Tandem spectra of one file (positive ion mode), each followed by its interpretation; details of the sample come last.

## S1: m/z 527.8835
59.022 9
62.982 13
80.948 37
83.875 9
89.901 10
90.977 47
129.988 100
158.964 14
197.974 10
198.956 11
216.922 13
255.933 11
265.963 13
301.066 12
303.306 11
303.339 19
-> Likely inorganic or metal-containing ion. Estimated probability 0.80. Eluted at 12.6 min.

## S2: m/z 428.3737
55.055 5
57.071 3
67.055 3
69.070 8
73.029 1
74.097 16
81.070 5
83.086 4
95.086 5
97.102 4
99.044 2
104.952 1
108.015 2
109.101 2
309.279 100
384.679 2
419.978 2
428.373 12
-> The ion is C25H50NO4+. Eluted at 9.4 min.

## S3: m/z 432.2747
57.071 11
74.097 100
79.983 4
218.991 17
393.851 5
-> Formula candidates: C25H38NO5+, score 0.64. If C25H38NO5+: fragment formulas: 74.097 C4H12N+, 57.071 C4H9+. Eluted at 7.7 min.

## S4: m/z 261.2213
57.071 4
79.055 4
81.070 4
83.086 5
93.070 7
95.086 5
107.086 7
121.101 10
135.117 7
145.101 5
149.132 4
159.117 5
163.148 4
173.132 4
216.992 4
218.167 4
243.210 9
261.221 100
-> Tentatively the lipid FA 18:3 (C18H30O2, [M+H-H2O]+). Estimated probability 0.52. Eluted at 10.7 min.
Annotated peaks: 57.071: C4H9+; 79.055: C6H7+; 81.070: C6H9+; 83.086: C6H11+; 93.070: C7H9+; 95.086: C7H11+; 107.086: C8H11+; 121.101: C9H13+; 135.117: C10H15+; 145.101: C11H13+; 149.132: C11H17+; 159.117: C12H15+; 163.148: C12H19+; 173.132: C13H17+; 218.167: C15H22O+•; 261.221: C18H29O+ (precursor)

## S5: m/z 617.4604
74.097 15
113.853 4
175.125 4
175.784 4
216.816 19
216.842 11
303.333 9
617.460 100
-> Ion formula probably C32H66NaO9+. Another ion of the same compound would help confirm this. Eluted at 11.3 min.

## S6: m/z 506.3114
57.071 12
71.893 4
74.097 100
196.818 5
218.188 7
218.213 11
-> Low-mass fragments fit 74.097 C4H12N+. Formula candidates: C28H44NO7+, score 0.25. Eluted at 8.0 min.

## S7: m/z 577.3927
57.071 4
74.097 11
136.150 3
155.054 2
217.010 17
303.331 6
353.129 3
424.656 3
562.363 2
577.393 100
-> The ion is C28H58NaO10+. Another ion of the same compound would help confirm this. Eluted at 9.9 min.

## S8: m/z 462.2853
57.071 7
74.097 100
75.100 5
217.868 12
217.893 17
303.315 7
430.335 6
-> Low-mass fragments fit 74.097 C4H12N+. Formula candidates: C26H40NO6+, score 0.12. Eluted at 8.6 min.

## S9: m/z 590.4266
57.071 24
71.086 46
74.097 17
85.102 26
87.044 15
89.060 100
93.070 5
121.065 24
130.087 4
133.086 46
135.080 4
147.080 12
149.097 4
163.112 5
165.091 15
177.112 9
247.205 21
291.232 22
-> [M+NH4]+ of C31H56O9; a weak lead is CCCCCCCCCc1ccc(OCCOCCOCCOCCOCCOCCOCCOCCO)cc1 or something close to it. Likely class: Phenol ethers. Estimated probability 0.53. Eluted at 10.3 min.
Annotated peaks: 57.071: C4H9+; 71.086: C5H11+; 85.102: C6H13+; 87.044: C4H7O2+; 93.070: C7H9+; 121.065: C8H9O+; 135.080: C9H11O+; 147.080: C10H11O+; 163.112: C11H15O+; 165.091: C10H13O2+; 291.232: C19H31O2+
Possible structures for C31H56O9 [M+NH4]+ (probability): CCCCCCCCCc1ccc(OCCOCCOCCOCCOCCOCCOCCOCCO)cc1, p=42%; CCCCCCC(C)(C)c1ccc(OCCOCCOCCOCCOCCOCCOCCOCCO)cc1, p=7%; CCC(C)CCC(CC)c1ccc(OCCOCCOCCOCCOCCOCCOCCOCCO)cc1, p=3%; other, p=48%

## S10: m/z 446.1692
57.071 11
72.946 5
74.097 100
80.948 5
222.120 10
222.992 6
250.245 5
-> Low-mass fragments fit 74.097 C4H12N+, 57.071 C4H9+. Eluted at 9.7 min.

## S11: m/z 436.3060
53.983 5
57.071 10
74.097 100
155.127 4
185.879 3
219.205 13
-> Ion formula probably C25H42NO5+. Estimated probability 0.68. Eluted at 9.5 min.
Annotated peaks: 57.071: C4H9+; 74.097: C4H12N+

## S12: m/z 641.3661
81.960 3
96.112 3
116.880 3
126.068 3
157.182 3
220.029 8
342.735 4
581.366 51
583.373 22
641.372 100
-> The ion is C32H58KO10+. Another ion of the same compound would help confirm this. Eluted at 10.0 min.

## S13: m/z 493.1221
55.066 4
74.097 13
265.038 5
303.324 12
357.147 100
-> Low-mass fragments fit 74.097 C4H12N+. Formula candidates: C23H22N2NaO9+, score 0.30. Eluted at 12.1 min.

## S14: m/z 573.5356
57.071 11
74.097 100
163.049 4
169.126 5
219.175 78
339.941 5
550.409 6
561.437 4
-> Formula candidates: C37H69N2O2+, score 0.88. Top candidate: [M+H]+ of C37H68N2O2. If C37H69N2O2+: fragment formulas: 219.175 C15H23O+, 74.097 C4H12N+, 57.071 C4H9+. Eluted at 11.9 min.

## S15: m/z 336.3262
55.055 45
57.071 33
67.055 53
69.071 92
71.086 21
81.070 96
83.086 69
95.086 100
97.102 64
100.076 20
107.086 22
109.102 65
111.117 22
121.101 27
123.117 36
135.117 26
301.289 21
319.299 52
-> Tentatively the lipid FA 22:2 amide (C22H41NO, [M+H]+). Estimated probability 0.92. Eluted at 11.3 min.
Annotated peaks: 55.055: C4H7+; 57.071: C4H9+; 67.055: C5H7+; 69.071: C5H9+; 71.086: C5H11+; 81.070: C6H9+; 83.086: C6H11+; 95.086: C7H11+; 97.102: C7H13+; 100.076: C5H10NO+; 107.086: C8H11+; 109.102: C8H13+; 111.117: C8H15+; 121.101: C9H13+; 123.117: C9H15+; 135.117: C10H15+

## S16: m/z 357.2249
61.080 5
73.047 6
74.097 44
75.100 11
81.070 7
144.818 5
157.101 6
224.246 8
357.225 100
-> Low-mass fragments fit 157.101 C12H13+, 81.070 C6H9+, 74.097 C4H12N+. Eluted at 9.2 min.

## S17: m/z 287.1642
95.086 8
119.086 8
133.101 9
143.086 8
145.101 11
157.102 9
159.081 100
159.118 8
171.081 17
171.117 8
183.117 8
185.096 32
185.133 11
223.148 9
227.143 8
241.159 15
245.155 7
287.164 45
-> C18H23O3+; most likely C18H22O3 as [M+H]+. No structure assigned. Likely class: Prenol lipids. Estimated probability 0.85. Eluted at 9.1 min.
Annotated peaks: 95.086: C7H11+; 119.086: C9H11+; 133.101: C10H13+; 143.086: C11H11+; 145.101: C11H13+; 157.102: C12H13+; 159.081: C11H11O+; 159.118: C12H15+; 171.081: C12H11O+; 171.117: C13H15+; 183.117: C14H15+; 185.096: C13H13O+; 185.133: C14H17+; 223.148: C17H19+; 227.143: C16H19O+; 241.159: C17H21O+; 245.155: C16H21O2+; 287.164: C18H23O3+ (precursor)
Possible structures for C18H22O3 [M+H]+ (probability): Cc1ccc2c(c1)C(=O)CC1C(C)(C(=O)O)CCCC21C, p=10%; CC(=O)c1ccc2c(c1)C1(C)CCCC2(C)C1CC(=O)O, p=5%; other, p=85%

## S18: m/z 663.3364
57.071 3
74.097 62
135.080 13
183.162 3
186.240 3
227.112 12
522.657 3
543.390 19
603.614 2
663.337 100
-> Low-mass fragments fit 74.097 C4H12N+, 57.071 C4H9+. Eluted at 11.1 min.

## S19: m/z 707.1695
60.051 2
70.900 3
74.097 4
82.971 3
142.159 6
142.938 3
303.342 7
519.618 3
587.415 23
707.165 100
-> Low-mass fragments fit 142.159 C9H20N+, 74.097 C4H12N+. Eluted at 11.5 min.

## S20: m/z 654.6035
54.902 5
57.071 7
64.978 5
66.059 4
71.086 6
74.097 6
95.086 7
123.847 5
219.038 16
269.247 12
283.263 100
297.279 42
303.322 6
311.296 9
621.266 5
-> Ion formula probably C40H80NO5+. Eluted at 12.4 min.
Annotated peaks: 57.071: C4H9+; 71.086: C5H11+; 95.086: C7H11+; 283.263: C18H35O2+; 297.279: C19H37O2+; 311.296: C20H39O2+

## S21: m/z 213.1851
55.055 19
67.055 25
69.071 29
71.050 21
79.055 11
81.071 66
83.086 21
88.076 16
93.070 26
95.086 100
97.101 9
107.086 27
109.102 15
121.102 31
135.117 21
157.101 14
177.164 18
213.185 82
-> C13H25O2+; most likely C13H24O2 as [M+H]+. No structure assigned. Estimated probability 0.90. Eluted at 9.0 min.
Annotated peaks: 55.055: C4H7+; 67.055: C5H7+; 69.071: C5H9+; 71.050: C4H7O+; 79.055: C6H7+; 81.071: C6H9+; 83.086: C6H11+; 93.070: C7H9+; 95.086: C7H11+; 97.101: C7H13+; 107.086: C8H11+; 109.102: C8H13+; 135.117: C10H15+; 177.164: C13H21+; 213.185: C13H25O2+ (precursor)

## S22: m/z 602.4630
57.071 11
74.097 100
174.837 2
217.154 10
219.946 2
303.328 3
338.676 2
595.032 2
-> Low-mass fragments fit 74.097 C4H12N+. Formula candidates: C33H64NO8+, score 0.49. Eluted at 10.3 min.

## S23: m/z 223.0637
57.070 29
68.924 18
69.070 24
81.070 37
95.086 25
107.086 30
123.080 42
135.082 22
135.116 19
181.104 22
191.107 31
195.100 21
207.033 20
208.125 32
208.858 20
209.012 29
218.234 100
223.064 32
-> Low-mass fragments fit 107.086 C8H11+, 95.086 C7H11+, 81.070 C6H9+, 69.070 C5H9+, 57.070 C4H9+. Eluted at 10.2 min.

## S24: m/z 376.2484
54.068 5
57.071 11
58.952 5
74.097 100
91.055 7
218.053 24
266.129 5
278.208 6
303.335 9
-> The ion is C22H34NO4+. A better scan would help confirm this. Estimated probability 0.96. Eluted at 8.2 min.
Annotated peaks: 57.071: C4H9+; 74.097: C4H12N+; 91.055: C7H7+

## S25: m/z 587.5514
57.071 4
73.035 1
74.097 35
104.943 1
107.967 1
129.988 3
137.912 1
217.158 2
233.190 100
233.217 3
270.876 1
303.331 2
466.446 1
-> Formula candidates: C38H71N2O2+, score 0.68. Top candidate: [M+H]+ of C38H70N2O2. If C38H71N2O2+: fragment formulas: 233.190 C16H25O+, 74.097 C4H12N+. Eluted at 12.0 min.

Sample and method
Source given for the study: environmental samples
Instrument: Q Exactive HF
Preparation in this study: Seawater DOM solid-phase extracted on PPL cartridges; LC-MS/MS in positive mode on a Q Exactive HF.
Setting: incubation experiment E2
Material: seawater dissolved organic matter
Extract: PPL solid-phase extraction
Method: LC-MS/MS positive mode, Q Exactive HF
Title: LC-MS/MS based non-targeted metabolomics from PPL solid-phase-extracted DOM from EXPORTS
